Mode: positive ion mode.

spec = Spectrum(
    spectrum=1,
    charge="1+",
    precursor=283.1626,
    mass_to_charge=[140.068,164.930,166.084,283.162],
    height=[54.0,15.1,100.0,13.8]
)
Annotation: Best ion formula, uncertain: C12H24N2NaO4+. This ion alone may not settle the call. Confidence 0.90. tR 0.3 min.
Peak assignments: 140.068 C5H11NNaO2+; 166.084 C7H13NNaO2+; 283.162 C12H24N2NaO4+ precursor

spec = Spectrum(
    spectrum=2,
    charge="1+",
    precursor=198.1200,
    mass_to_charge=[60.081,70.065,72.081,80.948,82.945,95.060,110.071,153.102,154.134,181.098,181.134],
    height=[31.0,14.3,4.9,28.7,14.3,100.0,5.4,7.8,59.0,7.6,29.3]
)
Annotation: Low-mass fragments fit 70.065 C4H8N+, 60.081 C3H10N+. tR 0.7 min.

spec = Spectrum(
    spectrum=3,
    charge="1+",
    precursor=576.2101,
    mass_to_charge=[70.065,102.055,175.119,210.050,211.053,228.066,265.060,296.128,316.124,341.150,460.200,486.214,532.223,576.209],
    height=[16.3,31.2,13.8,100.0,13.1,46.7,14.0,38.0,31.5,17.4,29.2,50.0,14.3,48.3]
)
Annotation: Low-mass fragments fit 102.055 C4H8NO2+, 70.065 C4H8N+. Often a marker: 70.065 (proline immonium); isomers are possible. tR 0.8 min.

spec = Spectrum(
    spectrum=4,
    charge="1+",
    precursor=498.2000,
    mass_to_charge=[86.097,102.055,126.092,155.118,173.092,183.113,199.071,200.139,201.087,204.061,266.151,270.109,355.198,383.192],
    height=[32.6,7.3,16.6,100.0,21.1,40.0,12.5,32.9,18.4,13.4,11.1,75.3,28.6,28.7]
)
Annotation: Low-mass fragments fit 173.092 C7H13N2O3+, 155.118 C8H15N2O+, 126.092 C7H12NO+, 102.055 C4H8NO2+, 86.097 C5H12N+. Often a marker: 86.097 (leucine or isoleucine immonium); isomers are possible. tR 0.8 min.

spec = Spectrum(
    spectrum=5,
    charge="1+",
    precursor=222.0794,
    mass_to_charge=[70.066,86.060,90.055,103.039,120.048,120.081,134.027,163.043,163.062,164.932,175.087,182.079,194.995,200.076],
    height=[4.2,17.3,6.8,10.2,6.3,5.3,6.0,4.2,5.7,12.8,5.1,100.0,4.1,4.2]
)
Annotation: Low-mass fragments fit 120.081 C8H10N+, 103.039 C4H7O3+, 90.055 C3H8NO2+, 86.060 C4H8NO+. tR 0.9 min.

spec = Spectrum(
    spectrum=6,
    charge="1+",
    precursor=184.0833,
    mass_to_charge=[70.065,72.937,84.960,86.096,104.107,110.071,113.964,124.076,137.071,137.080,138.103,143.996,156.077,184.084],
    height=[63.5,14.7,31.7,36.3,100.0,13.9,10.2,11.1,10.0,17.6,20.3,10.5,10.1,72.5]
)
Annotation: Low-mass fragments fit 156.077 C6H10N3O2+, 124.076 C7H10NO+, 110.071 C5H8N3+, 104.107 C5H14NO+. Often a marker: 104.107 (choline); isomers are possible. tR 0.9 min.

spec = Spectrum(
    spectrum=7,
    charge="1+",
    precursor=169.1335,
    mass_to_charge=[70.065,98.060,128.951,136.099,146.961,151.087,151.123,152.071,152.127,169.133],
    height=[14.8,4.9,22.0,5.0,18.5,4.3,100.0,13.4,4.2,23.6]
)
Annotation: Best ion formula, uncertain: C9H17N2O+. May be an in-source fragment. Confidence 0.88. tR 1.0 min.
Peak assignments: 70.065 C4H8N+ loss of C5H9NO; 98.060 C5H8NO+ loss of C4H9N; 151.123 C9H15N2+ loss of H2O; 169.133 C9H17N2O+ precursor

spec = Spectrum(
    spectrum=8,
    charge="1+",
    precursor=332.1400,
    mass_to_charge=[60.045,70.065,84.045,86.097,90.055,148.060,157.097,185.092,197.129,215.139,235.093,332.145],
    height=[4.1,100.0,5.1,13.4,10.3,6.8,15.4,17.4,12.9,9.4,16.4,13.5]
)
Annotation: Low-mass fragments fit 157.097 C7H13N2O2+, 90.055 C3H8NO2+, 86.097 C5H12N+, 84.045 C4H6NO+, 70.065 C4H8N+. Often a marker: 70.065 (proline immonium); isomers are possible. Ranked ion formulas (unconfirmed): C17H19FN3O3+ 0.08. tR 1.0 min.

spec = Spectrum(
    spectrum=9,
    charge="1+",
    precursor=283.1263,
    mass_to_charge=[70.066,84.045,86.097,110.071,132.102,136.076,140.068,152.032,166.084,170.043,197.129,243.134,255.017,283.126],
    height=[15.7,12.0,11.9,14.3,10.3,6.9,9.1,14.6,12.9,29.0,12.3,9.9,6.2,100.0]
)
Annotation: Best ion formula, uncertain: C11H20N2NaO5+. Confidence 0.69. tR 1.1 min.
Candidates for C11H20N2O5 [M+Na]+, with the chance of each: gamma-Glutamylleucine, CC(C)CC(NC(=O)CCC(N)C(=O)O)C(=O)O: 0.08; Isoleucylglutamate, CCC(C)C(N)C(=O)NC(CCC(=O)O)C(=O)O: 0.06; Glu-Leu, CC(C)CC(NC(=O)C(N)CCC(=O)O)C(=O)O: 0.05; Leu-Glu, CC(C)CC(N)C(=O)NC(CCC(=O)O)C(=O)O: 0.03; other: 0.78
Peak assignments: 70.066 C4H8N+; 84.045 C4H6NO+; 86.097 C5H12N+; 132.102 C6H14NO2+; 136.076 C8H10NO+; 140.068 C5H11NNaO2+; 152.032 C5H7NNaO3+; 166.084 C7H13NNaO2+; 170.043 C5H9NNaO4+; 197.129 C10H17N2O2+ loss of CH3NaO3; 243.134 C11H19N2O4+ loss of HNaO; 283.126 C11H20N2NaO5+ precursor

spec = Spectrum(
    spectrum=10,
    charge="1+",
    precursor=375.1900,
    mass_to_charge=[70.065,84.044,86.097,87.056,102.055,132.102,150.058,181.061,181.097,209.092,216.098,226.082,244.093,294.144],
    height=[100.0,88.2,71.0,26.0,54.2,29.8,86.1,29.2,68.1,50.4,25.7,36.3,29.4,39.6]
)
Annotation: Low-mass fragments fit 132.102 C6H14NO2+, 102.055 C4H8NO2+, 87.056 C3H7N2O+, 86.097 C5H12N+, 84.044 C4H6NO+, 70.065 C4H8N+. Often a marker: 86.097 (leucine or isoleucine immonium), 84.044 (glutamate or glutamine fragment), 70.065 (proline immonium); isomers are possible. tR 1.2 min.

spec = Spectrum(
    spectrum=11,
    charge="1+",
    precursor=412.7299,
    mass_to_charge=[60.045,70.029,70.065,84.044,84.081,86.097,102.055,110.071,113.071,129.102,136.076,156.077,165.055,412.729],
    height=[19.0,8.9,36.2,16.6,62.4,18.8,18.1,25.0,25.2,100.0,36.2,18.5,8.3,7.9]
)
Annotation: Low-mass fragments fit 156.077 C6H10N3O2+, 136.076 C8H10NO+, 129.102 C6H13N2O+, 113.071 C5H9N2O+, 110.071 C5H8N3+, 102.055 C4H8NO2+, 86.097 C5H12N+, 84.081 C5H10N+, 84.044 C4H6NO+, 70.065 C4H8N+, 70.029 C3H4NO+, 60.045 C2H6NO+. Often a marker: 136.076 (tyrosine immonium), 110.071 (histidine immonium), 86.097 (leucine or isoleucine immonium); isomers are possible. tR 1.2 min.

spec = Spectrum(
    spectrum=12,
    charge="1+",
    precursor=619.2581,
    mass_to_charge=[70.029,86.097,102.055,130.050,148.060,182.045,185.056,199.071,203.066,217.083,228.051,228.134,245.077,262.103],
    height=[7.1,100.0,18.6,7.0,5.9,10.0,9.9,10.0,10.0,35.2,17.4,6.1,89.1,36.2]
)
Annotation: Low-mass fragments fit 130.050 C5H8NO3+, 102.055 C4H8NO2+, 86.097 C5H12N+, 70.029 C3H4NO+. Often a marker: 86.097 (leucine or isoleucine immonium); isomers are possible. tR 1.3 min.

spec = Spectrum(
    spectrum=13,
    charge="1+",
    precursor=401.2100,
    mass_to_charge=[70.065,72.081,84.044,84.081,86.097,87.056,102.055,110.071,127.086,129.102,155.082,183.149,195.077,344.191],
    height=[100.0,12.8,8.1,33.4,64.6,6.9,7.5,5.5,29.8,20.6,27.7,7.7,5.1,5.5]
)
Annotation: Ranked ion formulas (unconfirmed): C19H33N2O5S+ 0.51. Top candidate: [M+H]+ of C19H32N2O5S. If C19H33N2O5S+: peaks explained: 344.191 C17H30NO4S+, 195.077 C9H11N2O3+, 183.149 C10H19N2O+, 155.082 C7H11N2O2+, 129.102 C6H13N2O+, 127.086 C6H11N2O+, 102.055 C4H8NO2+, 87.056 C3H7N2O+, 86.097 C5H12N+, 84.081 C5H10N+, 84.044 C4H6NO+, 72.081 C4H10N+, 70.065 C4H8N+. tR 1.3 min.

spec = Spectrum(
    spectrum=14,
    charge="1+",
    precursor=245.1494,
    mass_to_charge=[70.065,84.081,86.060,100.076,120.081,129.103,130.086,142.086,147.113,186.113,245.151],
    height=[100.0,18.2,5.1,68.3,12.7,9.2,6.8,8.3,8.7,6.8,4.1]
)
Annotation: Likely formula C11H20N2O4 ([M+H]+, ion C11H21N2O4+). Likely class: Carboxylic acids and derivatives. A better scan would help confirm this. Confidence 0.88. tR 1.3 min.
Candidates for C11H20N2O4 [M+H]+, with the chance of each: CC(=O)NCCCCC(=O)NCCCC(=O)O (in silico): 0.10; CC(=O)NCCCC(=O)NC(C(=O)O)C(C)C (in silico): 0.07; other: 0.83
Peak assignments: 70.065 C4H8N+; 84.081 C5H10N+; 86.060 C4H8NO+; 100.076 C5H10NO+; 120.081 C8H10N+; 129.103 C6H13N2O+; 130.086 C6H12NO2+; 142.086 C7H12NO2+; 147.113 C6H15N2O2+ loss of C5H6O2; 186.113 C9H16NO3+ loss of C2H5NO; 245.151 C11H21N2O4+ precursor

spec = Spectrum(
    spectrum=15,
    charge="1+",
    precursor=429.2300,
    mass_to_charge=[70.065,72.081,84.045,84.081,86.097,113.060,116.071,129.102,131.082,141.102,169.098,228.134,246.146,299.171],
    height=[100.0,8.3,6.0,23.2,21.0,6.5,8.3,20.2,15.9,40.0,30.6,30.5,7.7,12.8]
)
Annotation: Low-mass fragments fit 169.098 C8H13N2O2+, 141.102 C7H13N2O+, 131.082 C5H11N2O2+, 129.102 C6H13N2O+, 116.071 C5H10NO2+, 113.060 C6H9O2+, 86.097 C5H12N+, 84.081 C5H10N+, 84.045 C4H6NO+, 72.081 C4H10N+, 70.065 C4H8N+. Often a marker: 86.097 (leucine or isoleucine immonium), 84.081 (lysine or pipecolate immonium), 70.065 (proline immonium); isomers are possible. tR 1.4 min.

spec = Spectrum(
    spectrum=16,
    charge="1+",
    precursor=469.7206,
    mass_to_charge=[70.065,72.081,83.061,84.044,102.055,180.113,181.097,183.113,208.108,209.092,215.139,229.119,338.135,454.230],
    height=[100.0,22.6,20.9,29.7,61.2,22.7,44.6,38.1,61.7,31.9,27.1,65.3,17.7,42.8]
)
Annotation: Low-mass fragments fit 102.055 C4H8NO2+, 84.044 C4H6NO+, 83.061 C4H7N2+, 72.081 C4H10N+, 70.065 C4H8N+. Often a marker: 84.044 (glutamate or glutamine fragment), 70.065 (proline immonium); isomers are possible. tR 1.4 min.

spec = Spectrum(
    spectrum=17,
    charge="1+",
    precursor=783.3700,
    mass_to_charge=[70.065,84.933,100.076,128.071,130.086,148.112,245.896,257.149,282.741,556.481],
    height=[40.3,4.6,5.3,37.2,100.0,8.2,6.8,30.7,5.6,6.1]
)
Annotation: Low-mass fragments fit 148.112 C10H14N+, 130.086 C6H12NO2+, 128.071 C6H10NO2+, 100.076 C5H10NO+, 70.065 C4H8N+. Often a marker: 70.065 (proline immonium); isomers are possible. tR 1.5 min.

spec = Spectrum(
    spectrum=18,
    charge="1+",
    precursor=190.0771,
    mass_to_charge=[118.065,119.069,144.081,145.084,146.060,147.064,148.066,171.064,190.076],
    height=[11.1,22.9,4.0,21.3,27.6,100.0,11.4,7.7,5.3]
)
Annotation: Likely siloxane background ion. Confidence 0.95. tR 1.5 min.

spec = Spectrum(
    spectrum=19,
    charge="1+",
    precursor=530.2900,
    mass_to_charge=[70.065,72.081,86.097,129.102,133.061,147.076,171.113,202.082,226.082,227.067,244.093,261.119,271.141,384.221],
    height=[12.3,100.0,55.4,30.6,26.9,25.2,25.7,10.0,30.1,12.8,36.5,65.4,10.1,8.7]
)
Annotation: Low-mass fragments fit 171.113 C8H15N2O2+, 147.076 C5H11N2O3+, 129.102 C6H13N2O+, 86.097 C5H12N+, 72.081 C4H10N+, 70.065 C4H8N+. Often a marker: 86.097 (leucine or isoleucine immonium); isomers are possible. Ranked ion formulas (unconfirmed): C25H44N3O7S+ 0.36. tR 1.5 min.

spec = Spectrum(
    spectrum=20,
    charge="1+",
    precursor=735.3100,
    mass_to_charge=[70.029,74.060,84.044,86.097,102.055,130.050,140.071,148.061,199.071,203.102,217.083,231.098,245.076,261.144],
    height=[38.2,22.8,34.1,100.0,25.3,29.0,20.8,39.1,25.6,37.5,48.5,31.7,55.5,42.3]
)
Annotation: Low-mass fragments fit 148.061 C5H10NO4+, 140.071 C7H10NO2+, 130.050 C5H8NO3+, 102.055 C4H8NO2+, 86.097 C5H12N+, 84.044 C4H6NO+, 74.060 C3H8NO+, 70.029 C3H4NO+. Often a marker: 86.097 (leucine or isoleucine immonium), 84.044 (glutamate or glutamine fragment); isomers are possible. tR 1.6 min.

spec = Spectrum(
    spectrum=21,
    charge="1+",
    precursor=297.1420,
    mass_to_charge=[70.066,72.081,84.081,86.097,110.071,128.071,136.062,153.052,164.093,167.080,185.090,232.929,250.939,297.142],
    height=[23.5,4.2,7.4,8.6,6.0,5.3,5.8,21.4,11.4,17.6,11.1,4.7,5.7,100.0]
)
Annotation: Likely formula C12H22N2O5 ([M+Na]+, ion C12H22N2NaO5+). Likely class: Carboxylic acids and derivatives. This ion alone may not settle the call. Confidence 0.89. tR 1.6 min.
Peak assignments: 70.066 C4H8N+; 72.081 C4H10N+; 84.081 C5H10N+; 86.097 C5H12N+; 128.071 C6H10NO2+; 153.052 C6H10NaO3+; 167.080 C6H12N2NaO2+; 185.090 C6H14N2NaO3+; 297.142 C12H22N2NaO5+ precursor

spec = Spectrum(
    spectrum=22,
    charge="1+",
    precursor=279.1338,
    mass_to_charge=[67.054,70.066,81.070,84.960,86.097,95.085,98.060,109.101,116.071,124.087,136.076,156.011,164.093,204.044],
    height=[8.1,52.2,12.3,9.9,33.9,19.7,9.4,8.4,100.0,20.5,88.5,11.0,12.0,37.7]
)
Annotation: Likely formula C14H18N2O4 ([M+H]+, ion C14H19N2O4+). Likely class: Carboxylic acids and derivatives. Confidence 0.81. tR 1.9 min.
Candidates for C14H18N2O4 [M+H]+, with the chance of each: tyrosyl-proline, NC(Cc1ccc(O)cc1)C(=O)N1CCCC1C(=O)O: 0.31; other: 0.69
Peak assignments: 67.054 C5H7+; 70.066 C4H8N+; 81.070 C6H9+; 86.097 C5H12N+; 95.085 C7H11+; 98.060 C5H8NO+; 109.101 C8H13+; 116.071 C5H10NO2+; 136.076 C8H10NO+

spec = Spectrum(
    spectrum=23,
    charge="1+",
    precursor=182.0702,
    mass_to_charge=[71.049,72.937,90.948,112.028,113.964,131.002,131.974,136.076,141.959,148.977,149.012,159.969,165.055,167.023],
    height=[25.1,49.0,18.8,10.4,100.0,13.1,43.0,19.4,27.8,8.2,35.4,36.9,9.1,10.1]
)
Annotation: Low-mass fragments fit 136.076 C8H10NO+, 71.049 C4H7O+. Often a marker: 136.076 (tyrosine immonium); isomers are possible. tR 2.0 min.

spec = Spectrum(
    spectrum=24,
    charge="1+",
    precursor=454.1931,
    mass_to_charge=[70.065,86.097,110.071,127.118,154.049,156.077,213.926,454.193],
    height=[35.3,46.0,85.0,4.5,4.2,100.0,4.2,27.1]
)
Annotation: Low-mass fragments fit 156.077 C6H10N3O2+, 110.071 C5H8N3+, 86.097 C5H12N+, 70.065 C4H8N+. Often a marker: 110.071 (histidine immonium), 86.097 (leucine or isoleucine immonium), 70.065 (proline immonium); isomers are possible. Ranked ion formulas (unconfirmed): C19H28N5O8+ 0.17. tR 2.1 min.

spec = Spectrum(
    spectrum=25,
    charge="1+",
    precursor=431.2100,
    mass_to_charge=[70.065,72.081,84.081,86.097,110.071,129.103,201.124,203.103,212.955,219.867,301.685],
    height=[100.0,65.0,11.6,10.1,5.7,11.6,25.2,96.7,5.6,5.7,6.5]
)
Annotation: Low-mass fragments fit 129.103 C6H13N2O+, 110.071 C5H8N3+, 86.097 C5H12N+, 84.081 C5H10N+, 72.081 C4H10N+, 70.065 C4H8N+. Often a marker: 70.065 (proline immonium); isomers are possible. tR 2.1 min.

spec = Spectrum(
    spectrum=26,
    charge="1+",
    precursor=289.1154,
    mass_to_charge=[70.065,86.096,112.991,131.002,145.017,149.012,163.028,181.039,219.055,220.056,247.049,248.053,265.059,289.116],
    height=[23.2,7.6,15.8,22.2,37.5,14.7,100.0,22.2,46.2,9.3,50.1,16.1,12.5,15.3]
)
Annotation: Composition C13H18N2NaO4+; not identified further. This ion alone may not settle the call. tR 2.2 min.

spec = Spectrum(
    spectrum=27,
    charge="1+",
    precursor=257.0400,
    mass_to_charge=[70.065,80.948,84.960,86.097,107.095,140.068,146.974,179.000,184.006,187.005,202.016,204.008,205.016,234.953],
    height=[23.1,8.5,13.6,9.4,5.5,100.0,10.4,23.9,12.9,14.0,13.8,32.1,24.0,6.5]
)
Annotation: No confident match or formula. tR 2.2 min.

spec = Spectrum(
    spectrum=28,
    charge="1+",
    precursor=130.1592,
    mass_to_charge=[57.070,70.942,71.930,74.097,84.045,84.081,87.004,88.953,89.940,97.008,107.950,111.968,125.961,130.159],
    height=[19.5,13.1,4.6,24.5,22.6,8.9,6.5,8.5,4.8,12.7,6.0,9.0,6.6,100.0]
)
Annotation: Composition C8H20N+; not identified further. tR 2.3 min.

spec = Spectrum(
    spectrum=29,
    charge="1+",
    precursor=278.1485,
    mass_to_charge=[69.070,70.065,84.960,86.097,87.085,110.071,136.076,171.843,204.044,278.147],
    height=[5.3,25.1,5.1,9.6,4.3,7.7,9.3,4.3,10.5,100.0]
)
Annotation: Low-mass fragments fit 136.076 C8H10NO+, 110.071 C5H8N3+, 86.097 C5H12N+, 70.065 C4H8N+, 69.070 C5H9+. Often a marker: 136.076 (tyrosine immonium), 110.071 (histidine immonium), 86.097 (leucine or isoleucine immonium); isomers are possible. tR 2.3 min.

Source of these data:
Species: Escherichia coli
Instrument: Q Exactive
Preparation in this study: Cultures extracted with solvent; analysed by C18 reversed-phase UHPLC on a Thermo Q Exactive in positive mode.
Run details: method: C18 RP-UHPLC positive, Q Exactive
Title: cheese cultures - Jan 2018
